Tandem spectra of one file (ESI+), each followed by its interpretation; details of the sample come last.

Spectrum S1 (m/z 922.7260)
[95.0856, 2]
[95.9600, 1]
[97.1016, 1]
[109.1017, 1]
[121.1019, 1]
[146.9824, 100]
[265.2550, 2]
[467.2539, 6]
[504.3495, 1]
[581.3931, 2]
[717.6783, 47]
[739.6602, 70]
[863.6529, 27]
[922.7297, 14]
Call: Probably PC 44:1, C52H102NO8P, as [M+Na]+. This ion alone may not settle the call. RT = 26.0 min.
Peaks: 146.9824: C2H5NaO4P+; 739.6602: C47H88NaO4+; 863.6529: C49H93NaO8P+ (loss of C3H9N); 922.7297: C52H102NNaO8P+ precursor

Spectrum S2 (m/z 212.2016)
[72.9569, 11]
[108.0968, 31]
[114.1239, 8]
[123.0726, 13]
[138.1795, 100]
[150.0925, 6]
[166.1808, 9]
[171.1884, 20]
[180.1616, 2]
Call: Best ion formula, uncertain: C13H26NO+. Some main peaks are unassigned, so the spectrum may be mixed. RT = 26.1 min

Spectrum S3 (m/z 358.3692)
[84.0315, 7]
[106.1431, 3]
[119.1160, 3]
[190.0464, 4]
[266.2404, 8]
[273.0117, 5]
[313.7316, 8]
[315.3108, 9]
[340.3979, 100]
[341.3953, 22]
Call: Best ion formula, uncertain: C22H48NO2+. RT = 26.1 min

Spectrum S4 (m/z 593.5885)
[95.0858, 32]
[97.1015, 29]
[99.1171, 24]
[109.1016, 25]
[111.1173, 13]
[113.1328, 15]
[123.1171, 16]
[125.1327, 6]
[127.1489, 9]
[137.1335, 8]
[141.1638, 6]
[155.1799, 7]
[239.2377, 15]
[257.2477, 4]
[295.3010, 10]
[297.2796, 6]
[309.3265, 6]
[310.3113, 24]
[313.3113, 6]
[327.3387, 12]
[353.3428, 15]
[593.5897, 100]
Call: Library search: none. Tentative formulas, best first: C39H77O3+ (score 0.75, explains 82%). If right, neutral C39H76O3, [M+H]+. Assuming C39H77O3+: assigned ions: 353.3428 C23H45O2+, 313.3113 C20H41O2+, 297.2796 C19H37O2+, 295.3010 C20H39O+, 257.2477 C16H33O2+, 239.2377 C16H31O+, 155.1799 C11H23+, 141.1638 C10H21+, 137.1335 C10H17+, 127.1489 C9H19+, 125.1327 C9H17+, 123.1171 C9H15+, 113.1328 C8H17+, 111.1173 C8H15+, 109.1016 C8H13+, 99.1171 C7H15+, 97.1015 C7H13+, 95.0858 C7H11+. RT = 26.0 min

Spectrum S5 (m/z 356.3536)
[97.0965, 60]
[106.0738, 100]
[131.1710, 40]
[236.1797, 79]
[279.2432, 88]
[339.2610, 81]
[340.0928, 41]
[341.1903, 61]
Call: Best ion formula, uncertain: C22H46NO2+. RT = 26.0 min

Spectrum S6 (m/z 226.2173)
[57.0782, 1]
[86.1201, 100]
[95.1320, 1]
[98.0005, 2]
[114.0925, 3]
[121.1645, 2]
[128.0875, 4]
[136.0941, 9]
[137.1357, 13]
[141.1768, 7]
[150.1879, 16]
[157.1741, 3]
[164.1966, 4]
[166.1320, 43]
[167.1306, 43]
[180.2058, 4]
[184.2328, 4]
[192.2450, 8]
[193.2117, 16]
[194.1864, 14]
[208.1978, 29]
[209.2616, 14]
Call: Best ion formula, uncertain: C14H28NO+. This scan alone may not settle the call. Some main peaks are unassigned, so the spectrum may be mixed. RT = 26.0 min

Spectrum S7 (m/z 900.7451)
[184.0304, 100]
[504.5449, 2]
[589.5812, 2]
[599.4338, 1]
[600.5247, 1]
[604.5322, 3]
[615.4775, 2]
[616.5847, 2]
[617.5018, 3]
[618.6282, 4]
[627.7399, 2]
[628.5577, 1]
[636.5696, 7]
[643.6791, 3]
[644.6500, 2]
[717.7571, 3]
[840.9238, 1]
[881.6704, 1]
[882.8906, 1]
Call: Ion formula C52H103NO8P+; adduct and structure open. This scan alone may not settle the call. RT = 26.0 min

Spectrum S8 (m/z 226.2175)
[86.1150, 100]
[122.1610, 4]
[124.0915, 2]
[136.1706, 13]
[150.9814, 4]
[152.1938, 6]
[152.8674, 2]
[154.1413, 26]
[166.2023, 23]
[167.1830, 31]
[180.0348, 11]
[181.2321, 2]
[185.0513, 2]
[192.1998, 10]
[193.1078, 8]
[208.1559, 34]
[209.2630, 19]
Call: Best ion formula, uncertain: C14H28NO+. This scan alone may not settle the call. Some main peaks are unassigned, so the spectrum may be mixed. RT = 26.1 min

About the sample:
Organism or sample type: Homo sapiens
Mass spectrometer: LTQ Orbitrap Velos
Strain: HEK293T
Time: 48 h
Material: cells
Treatment: viral protein orf10 plasmid
Project: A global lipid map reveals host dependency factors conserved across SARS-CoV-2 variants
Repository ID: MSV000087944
